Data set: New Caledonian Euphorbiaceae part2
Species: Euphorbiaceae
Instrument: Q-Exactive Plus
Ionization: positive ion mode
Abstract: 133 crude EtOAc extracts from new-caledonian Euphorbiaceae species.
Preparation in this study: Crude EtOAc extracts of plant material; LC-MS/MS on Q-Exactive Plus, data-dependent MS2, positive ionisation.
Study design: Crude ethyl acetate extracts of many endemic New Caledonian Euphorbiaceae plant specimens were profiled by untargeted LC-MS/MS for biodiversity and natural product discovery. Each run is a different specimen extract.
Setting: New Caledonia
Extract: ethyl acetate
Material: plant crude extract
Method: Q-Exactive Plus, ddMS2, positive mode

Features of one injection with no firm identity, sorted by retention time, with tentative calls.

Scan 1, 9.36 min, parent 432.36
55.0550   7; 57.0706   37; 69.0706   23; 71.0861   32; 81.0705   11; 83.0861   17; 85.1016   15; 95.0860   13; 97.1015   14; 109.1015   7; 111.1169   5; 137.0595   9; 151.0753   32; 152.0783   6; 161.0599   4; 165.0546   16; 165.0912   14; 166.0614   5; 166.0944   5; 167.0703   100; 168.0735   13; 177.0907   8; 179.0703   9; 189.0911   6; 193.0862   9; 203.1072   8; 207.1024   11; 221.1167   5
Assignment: By mass alone: 109.1015 C8H13+, 97.1015 C7H13+, 95.0860 C7H11+, 85.1016 C6H13+, 83.0861 C6H11+, 81.0705 C6H9+, 71.0861 C5H11+, 69.0706 C5H9+.

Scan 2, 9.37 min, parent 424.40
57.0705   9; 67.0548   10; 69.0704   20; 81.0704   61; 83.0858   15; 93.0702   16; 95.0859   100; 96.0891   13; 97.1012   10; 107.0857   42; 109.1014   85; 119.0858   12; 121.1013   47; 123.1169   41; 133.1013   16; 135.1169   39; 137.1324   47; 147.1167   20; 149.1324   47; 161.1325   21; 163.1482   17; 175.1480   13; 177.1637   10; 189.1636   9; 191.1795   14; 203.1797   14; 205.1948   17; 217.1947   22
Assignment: Tentative composition C31H51+. The selected precursor is its M+1 isotope peak. Estimated probability 0.66.

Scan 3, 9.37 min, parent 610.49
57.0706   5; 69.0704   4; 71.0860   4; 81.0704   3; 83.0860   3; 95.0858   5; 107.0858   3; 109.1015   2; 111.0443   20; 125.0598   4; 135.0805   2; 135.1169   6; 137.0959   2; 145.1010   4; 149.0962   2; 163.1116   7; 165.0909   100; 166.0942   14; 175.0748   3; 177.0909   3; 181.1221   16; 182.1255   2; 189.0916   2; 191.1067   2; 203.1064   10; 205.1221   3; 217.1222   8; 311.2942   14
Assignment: By mass alone: 135.1169 C10H15+, 111.0443 C6H7O2+.

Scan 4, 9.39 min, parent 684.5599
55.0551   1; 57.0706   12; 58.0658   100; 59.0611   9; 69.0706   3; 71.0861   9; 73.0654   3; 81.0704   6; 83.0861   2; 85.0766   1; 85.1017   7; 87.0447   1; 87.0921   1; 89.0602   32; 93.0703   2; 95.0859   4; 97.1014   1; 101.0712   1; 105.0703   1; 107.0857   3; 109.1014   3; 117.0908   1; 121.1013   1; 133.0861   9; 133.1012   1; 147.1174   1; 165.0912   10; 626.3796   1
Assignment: By mass alone: 89.0602 C4H9O2+, 85.1017 C6H13+, 81.0704 C6H9+, 71.0861 C5H11+. Often a marker: 89.0602 (polyethylene glycol unit); isomers are possible.

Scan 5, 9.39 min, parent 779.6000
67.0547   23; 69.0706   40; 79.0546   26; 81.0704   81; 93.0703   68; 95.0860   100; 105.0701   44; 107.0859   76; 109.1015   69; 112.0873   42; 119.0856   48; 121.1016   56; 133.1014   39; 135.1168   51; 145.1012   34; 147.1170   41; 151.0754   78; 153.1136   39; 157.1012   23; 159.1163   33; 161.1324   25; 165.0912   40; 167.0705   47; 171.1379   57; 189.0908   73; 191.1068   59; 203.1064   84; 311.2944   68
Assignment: By mass alone: 171.1379 C10H19O2+, 161.1324 C12H17+, 157.1012 C12H13+, 153.1136 C7H13N4+, 147.1170 C11H15+, 145.1012 C11H13+, 135.1168 C10H15+, 119.0856 C9H11+, 112.0873 C5H10N3+, 109.1015 C8H13+, 107.0859 C8H11+, 105.0701 C8H9+, 95.0860 C7H11+, 93.0703 C7H9+, 81.0704 C6H9+, 79.0546 C6H7+, 67.0547 C5H7+.

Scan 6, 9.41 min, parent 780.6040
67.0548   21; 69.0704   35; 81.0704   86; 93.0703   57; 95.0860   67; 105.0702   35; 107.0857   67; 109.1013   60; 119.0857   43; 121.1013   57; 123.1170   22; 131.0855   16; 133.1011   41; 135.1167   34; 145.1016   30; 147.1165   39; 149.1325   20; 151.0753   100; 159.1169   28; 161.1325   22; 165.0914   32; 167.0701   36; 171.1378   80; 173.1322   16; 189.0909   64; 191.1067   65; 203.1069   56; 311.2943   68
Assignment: By mass alone: 173.1322 C13H17+, 161.1325 C12H17+, 159.1169 C12H15+, 149.1325 C11H17+, 147.1165 C11H15+, 145.1016 C11H13+, 135.1167 C10H15+, 131.0855 C10H11+, 123.1170 C9H15+, 119.0857 C9H11+, 109.1013 C8H13+, 107.0857 C8H11+, 105.0702 C8H9+, 95.0860 C7H11+, 93.0703 C7H9+, 81.0704 C6H9+, 69.0704 C5H9+, 67.0548 C5H7+.

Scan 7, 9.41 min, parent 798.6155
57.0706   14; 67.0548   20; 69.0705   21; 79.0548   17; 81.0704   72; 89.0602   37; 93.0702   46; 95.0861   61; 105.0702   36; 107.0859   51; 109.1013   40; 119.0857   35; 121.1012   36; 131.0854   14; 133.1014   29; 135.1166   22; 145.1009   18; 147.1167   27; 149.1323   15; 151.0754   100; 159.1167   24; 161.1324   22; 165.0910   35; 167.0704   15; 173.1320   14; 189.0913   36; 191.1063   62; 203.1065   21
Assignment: By mass alone: 161.1324 C12H17+, 159.1167 C12H15+, 149.1323 C11H17+, 147.1167 C11H15+, 145.1009 C11H13+, 135.1166 C10H15+, 131.0854 C10H11+, 119.0857 C9H11+, 109.1013 C8H13+, 107.0859 C8H11+, 105.0702 C8H9+, 95.0861 C7H11+, 93.0702 C7H9+, 89.0602 C4H9O2+, 81.0704 C6H9+, 79.0548 C6H7+, 69.0705 C5H9+, 67.0548 C5H7+, 57.0706 C4H9+. Often a marker: 89.0602 (polyethylene glycol unit); isomers are possible.

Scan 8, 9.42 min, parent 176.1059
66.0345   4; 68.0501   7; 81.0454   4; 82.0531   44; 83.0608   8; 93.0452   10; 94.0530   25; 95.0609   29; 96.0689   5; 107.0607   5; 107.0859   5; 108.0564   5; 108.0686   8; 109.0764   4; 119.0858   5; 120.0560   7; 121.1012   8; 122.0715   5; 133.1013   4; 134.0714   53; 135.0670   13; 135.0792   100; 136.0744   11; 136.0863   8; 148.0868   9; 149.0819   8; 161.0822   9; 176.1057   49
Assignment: By mass alone: 161.0822 C8H9N4+, 148.0868 C8H10N3+, 135.0670 C6H7N4+, 134.0714 C7H8N3+, 122.0715 C6H8N3+, 120.0560 C6H6N3+, 107.0859 C8H11+, 68.0501 C4H6N+.

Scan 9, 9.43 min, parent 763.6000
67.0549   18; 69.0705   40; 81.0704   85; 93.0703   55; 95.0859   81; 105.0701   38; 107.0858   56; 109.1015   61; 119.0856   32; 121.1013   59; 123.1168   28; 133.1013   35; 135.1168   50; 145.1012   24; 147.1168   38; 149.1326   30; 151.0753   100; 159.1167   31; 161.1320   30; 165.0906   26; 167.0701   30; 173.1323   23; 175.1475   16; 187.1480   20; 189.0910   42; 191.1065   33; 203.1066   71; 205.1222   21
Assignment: By mass alone: 173.1323 C13H17+, 159.1167 C12H15+, 149.1326 C11H17+, 147.1168 C11H15+, 145.1012 C11H13+, 135.1168 C10H15+, 123.1168 C9H15+, 119.0856 C9H11+, 109.1015 C8H13+, 107.0858 C8H11+, 105.0701 C8H9+, 95.0859 C7H11+, 93.0703 C7H9+, 81.0704 C6H9+, 69.0705 C5H9+, 67.0549 C5H7+.

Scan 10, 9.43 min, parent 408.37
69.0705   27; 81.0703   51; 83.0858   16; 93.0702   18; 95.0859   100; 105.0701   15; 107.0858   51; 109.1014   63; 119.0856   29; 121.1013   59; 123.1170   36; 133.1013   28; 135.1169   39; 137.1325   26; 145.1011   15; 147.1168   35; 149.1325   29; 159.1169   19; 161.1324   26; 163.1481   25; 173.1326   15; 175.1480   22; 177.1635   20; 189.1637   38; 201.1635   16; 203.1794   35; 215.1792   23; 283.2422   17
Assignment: Tentative composition C30H47+. The selected precursor is its M+1 isotope peak. Estimated probability 0.82.

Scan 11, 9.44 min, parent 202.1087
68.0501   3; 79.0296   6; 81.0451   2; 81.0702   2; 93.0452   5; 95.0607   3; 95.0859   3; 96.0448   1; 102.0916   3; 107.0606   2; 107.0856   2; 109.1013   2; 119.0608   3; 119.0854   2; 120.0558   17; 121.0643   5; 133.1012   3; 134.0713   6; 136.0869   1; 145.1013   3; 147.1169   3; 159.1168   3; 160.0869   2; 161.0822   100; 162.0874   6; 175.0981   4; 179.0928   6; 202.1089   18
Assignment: By mass alone: 161.0822 C8H9N4+, 134.0713 C7H8N3+, 120.0558 C6H6N3+, 93.0452 C5H5N2+, 79.0296 C4H3N2+.

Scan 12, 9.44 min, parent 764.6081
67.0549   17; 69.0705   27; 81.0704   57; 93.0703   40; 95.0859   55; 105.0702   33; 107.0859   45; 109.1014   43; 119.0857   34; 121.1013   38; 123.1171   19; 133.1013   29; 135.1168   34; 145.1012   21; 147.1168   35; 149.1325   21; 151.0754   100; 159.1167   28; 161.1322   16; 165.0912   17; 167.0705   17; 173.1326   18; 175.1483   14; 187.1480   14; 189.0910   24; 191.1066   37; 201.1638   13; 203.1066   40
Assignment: By mass alone: 173.1326 C13H17+, 161.1322 C12H17+, 159.1167 C12H15+, 149.1325 C11H17+, 147.1168 C11H15+, 145.1012 C11H13+, 135.1168 C10H15+, 123.1171 C9H15+, 119.0857 C9H11+, 109.1014 C8H13+, 107.0859 C8H11+, 105.0702 C8H9+, 95.0859 C7H11+, 93.0703 C7H9+, 81.0704 C6H9+, 69.0705 C5H9+, 67.0549 C5H7+.

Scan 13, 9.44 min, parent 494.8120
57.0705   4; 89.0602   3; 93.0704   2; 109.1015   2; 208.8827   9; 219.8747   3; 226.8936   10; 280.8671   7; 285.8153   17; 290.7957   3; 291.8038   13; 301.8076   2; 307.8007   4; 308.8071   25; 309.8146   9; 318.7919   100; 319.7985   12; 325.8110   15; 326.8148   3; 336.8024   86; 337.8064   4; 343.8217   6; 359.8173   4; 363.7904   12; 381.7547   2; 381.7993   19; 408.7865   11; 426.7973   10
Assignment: Likely inorganic or metal-containing ion. Estimated probability 0.80.

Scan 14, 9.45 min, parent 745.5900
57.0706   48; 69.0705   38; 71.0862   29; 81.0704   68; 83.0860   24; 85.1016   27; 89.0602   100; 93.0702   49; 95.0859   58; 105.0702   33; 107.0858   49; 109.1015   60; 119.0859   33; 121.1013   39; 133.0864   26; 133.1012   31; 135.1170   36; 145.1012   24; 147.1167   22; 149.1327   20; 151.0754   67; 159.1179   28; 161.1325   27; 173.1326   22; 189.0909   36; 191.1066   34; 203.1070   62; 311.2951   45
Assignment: By mass alone: 173.1326 C13H17+, 161.1325 C12H17+, 149.1327 C11H17+, 147.1167 C11H15+, 145.1012 C11H13+, 135.1170 C10H15+, 119.0859 C9H11+, 109.1015 C8H13+, 107.0858 C8H11+, 105.0702 C8H9+, 95.0859 C7H11+, 93.0702 C7H9+, 89.0602 C4H9O2+, 85.1016 C6H13+, 83.0860 C6H11+, 81.0704 C6H9+, 71.0862 C5H11+, 69.0705 C5H9+. Often a marker: 89.0602 (polyethylene glycol unit); isomers are possible.

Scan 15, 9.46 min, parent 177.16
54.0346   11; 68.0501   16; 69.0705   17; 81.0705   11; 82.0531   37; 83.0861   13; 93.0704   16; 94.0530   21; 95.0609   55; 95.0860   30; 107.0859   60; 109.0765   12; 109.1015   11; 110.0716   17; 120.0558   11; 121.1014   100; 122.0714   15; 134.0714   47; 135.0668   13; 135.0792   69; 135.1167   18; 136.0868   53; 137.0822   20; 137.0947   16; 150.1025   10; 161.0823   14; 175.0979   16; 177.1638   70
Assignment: By mass alone: 83.0861 C6H11+, 69.0705 C5H9+.

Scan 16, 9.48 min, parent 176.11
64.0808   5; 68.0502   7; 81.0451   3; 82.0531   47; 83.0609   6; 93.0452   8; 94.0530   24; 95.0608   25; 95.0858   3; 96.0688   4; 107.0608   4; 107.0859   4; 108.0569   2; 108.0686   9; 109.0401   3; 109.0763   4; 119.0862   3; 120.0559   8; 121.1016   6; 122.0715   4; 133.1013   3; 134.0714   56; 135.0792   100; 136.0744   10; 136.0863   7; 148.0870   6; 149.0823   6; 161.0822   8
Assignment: No annotation.

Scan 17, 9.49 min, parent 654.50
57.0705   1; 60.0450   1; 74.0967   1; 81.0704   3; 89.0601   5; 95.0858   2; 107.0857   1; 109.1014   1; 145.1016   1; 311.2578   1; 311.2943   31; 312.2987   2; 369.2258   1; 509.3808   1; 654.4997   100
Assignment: By mass alone: 95.0858 C7H11+, 89.0601 C4H9O2+, 81.0704 C6H9+. Often a marker: 89.0601 (polyethylene glycol unit); isomers are possible.

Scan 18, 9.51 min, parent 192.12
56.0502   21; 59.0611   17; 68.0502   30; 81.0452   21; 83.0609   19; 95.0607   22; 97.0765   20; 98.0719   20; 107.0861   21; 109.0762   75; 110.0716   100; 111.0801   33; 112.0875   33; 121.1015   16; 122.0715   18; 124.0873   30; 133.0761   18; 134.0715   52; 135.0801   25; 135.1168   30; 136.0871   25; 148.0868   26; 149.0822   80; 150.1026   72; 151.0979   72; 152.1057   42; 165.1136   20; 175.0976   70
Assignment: No annotation.

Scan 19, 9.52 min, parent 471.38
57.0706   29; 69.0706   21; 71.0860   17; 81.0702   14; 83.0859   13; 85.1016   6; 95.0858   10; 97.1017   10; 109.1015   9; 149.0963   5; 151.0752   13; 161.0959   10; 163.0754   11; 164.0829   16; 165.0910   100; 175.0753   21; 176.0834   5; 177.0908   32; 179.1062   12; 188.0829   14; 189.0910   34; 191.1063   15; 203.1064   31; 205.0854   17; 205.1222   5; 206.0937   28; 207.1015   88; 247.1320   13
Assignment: By mass alone: 149.0963 C10H13O+, 109.1015 C8H13+, 97.1017 C7H13+, 95.0858 C7H11+, 85.1016 C6H13+, 83.0859 C6H11+, 81.0702 C6H9+, 71.0860 C5H11+, 69.0706 C5H9+, 57.0706 C4H9+.
